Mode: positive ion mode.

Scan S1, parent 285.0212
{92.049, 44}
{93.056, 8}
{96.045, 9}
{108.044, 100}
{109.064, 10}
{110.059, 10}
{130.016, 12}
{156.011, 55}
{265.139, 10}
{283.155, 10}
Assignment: Likely Sulfachloropyridazine, Nc1ccc(S(=O)(=O)Nc2ccc(Cl)nn2)cc1 (C10H9ClN4O2S, [M+H]+). Estimated probability 0.85. tR 157 s.
Ranked candidates for C10H9ClN4O2S [M+H]+: Sulfachloropyridazine, Nc1ccc(S(=O)(=O)Nc2ccc(Cl)nn2)cc1, p=85% | Sulfaclozine, Nc1ccc(S(=O)(=O)Nc2cncc(Cl)n2)cc1, p=5% | none of these, p=10%
Annotated peaks: 92.049 C6H6N+ (*c1ccc(N)cc1) | 96.045 C5H6NO+ | 108.044 C6H6NO+ | 109.064 C7H9O+ | 110.059 C4H6N4+• | 130.016 C4H5ClN3+ (*Nc1ccc(Cl)nn1) | 156.011 C6H6NO2S+ (*S(=O)(=O)c1ccc(N)cc1)

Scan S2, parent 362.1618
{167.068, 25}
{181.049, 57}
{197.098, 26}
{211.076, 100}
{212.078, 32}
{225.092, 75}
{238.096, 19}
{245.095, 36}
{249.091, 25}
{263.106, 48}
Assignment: Unknown. tR 163 s.

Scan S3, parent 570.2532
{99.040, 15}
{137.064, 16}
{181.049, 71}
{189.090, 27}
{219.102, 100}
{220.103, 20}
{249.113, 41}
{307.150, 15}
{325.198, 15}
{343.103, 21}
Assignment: Ion C27H40NO12+, likely [M+NH4]+ of C27H36O12; structure open. Estimated probability 0.77. tR 165 s.
Annotated peaks: 181.049 C9H9O4+ | 189.090 C12H13O2+ | 219.102 C13H15O3+ | 249.113 C14H17O4+ | 307.150 C24H19+ | 343.103 C15H19O9+

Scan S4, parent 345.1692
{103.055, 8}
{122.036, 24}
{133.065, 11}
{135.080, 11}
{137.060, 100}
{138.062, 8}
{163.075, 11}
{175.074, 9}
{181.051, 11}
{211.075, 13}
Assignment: Ion C20H25O5+, likely [M+H]+ of C20H24O5; structure open. Estimated probability 0.72. tR 179 s.
Ranked candidates: 3,4-Divanillyltetrahydrofuran, COc1cc(CC2COCC2Cc2ccc(O)c(OC)c2)ccc1O as [M+H]+, p=41% | Secoisolariciresinol, COc1cc(CC(CO)C(CO)Cc2ccc(O)c(OC)c2)ccc1O as [M+H-H2O]+, p=15% | C=C(Cc1ccc(O)c(OC)c1)C(CO)Cc1ccc(O)c(OC)c1 as [M+H]+, p=5% | CC=Cc1cc(OC)c(O)c(C(CO)Cc2ccc(O)c(OC)c2)c1 as [M+H]+, p=3% | none of these, p=36%
Annotated peaks: 103.055 C8H7+ | 122.036 C7H6O2+• | 133.065 C9H9O+ | 135.080 C9H11O+ | 137.060 C8H9O2+ | 163.075 C10H11O2+ | 181.051 C9H9O4+ | 211.075 C14H11O2+

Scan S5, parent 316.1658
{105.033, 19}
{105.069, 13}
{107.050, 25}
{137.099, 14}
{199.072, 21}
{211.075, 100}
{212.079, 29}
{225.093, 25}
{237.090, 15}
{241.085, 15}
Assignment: Formula candidates: C17H22N3O3+ (57% of fragment height). Small ions: 107.050 C7H7O+, 105.069 C8H9+. tR 207 s.

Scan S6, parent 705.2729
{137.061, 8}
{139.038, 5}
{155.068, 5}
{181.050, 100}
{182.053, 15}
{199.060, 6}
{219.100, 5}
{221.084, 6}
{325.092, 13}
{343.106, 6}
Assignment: Ion C35H45O15+, likely [M+H]+ of C35H44O15; structure open. Likely class: Lignan glycosides. A better scan would help confirm this. Estimated probability 0.88. tR 210 s.
Ranked candidates for C35H44O15 [M+H]+: COc1cc(CC(CO)C(CO)Cc2ccc(OC3OC(COC(=O)c4cc(OC)c(O)c(OC)c4)C(O)C(O)C3O)c(OC)c2)ccc1O (in silico), p=13% | none of these, p=87%
Annotated peaks: 181.050 C9H9O4+ | 199.060 C9H11O5+ | 325.092 C15H17O8+

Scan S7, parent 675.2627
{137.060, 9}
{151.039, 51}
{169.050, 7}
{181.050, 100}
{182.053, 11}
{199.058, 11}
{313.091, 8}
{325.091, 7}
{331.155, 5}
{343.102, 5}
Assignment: Tentatively COc1cc(CC(CO)C(CO)Cc2ccc(OC3OC(COC(=O)c4ccc(O)c(OC)c4)C(O)C(O)C3O)c(OC)c2)ccc1O or a related isomer (C34H42O14, [M+H]+). Estimated probability 0.54. tR 210 s.
Ranked candidates for C34H42O14 [M+H]+: COc1cc(CC(CO)C(CO)Cc2ccc(OC3OC(COC(=O)c4ccc(O)c(OC)c4)C(O)C(O)C3O)c(OC)c2)ccc1O, p=54% | none of these, p=46%
Annotated peaks: 137.060 C8H9O2+ | 151.039 C8H7O3+ | 169.050 C8H9O4+ | 181.050 C9H9O4+ | 313.091 C14H17O8+ | 325.091 C15H17O8+ | 331.155 C19H23O5+ | 343.102 C15H19O9+

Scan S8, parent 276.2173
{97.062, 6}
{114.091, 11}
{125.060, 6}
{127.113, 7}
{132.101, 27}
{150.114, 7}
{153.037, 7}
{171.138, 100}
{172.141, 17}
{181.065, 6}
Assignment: Ion C14H30NO4+, likely [M+H]+ of C14H29NO4; structure open. Estimated probability 0.76. tR 215 s.
Ranked candidates: 2-[2-(2-aminoethoxy)ethoxy]ethyl octanoate, CCCCCCCC(=O)OCCOCCOCCN as [M+H]+, p=21% | 2-butanoyloxyethyl octanoate, CCCCCCCC(=O)OCCOC(=O)CCC as [M+NH4]+, p=8% | none of these, p=71%
Annotated peaks: 114.091 C6H12NO+ | 125.060 C7H9O2+ | 127.113 C8H15O+ | 132.101 C6H14NO2+ | 171.138 C10H19O2+

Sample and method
Organism or sample type: Homo sapiens
Mass spectrometer: maXis
Study design: Skin swab metabolomics from transplant recipients on immunosuppressant therapy. Swabs were taken from face, hand and axilla at two visits (clinic ). The design supports comparing body sites within the same subjects.
Time: clinic visit
Clinical group: transplant recipients, chronic illness
Side: Left
Treatment: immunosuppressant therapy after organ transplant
Material: face skin swab
Method: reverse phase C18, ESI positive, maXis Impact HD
Extract: methanol 100%
Dataset: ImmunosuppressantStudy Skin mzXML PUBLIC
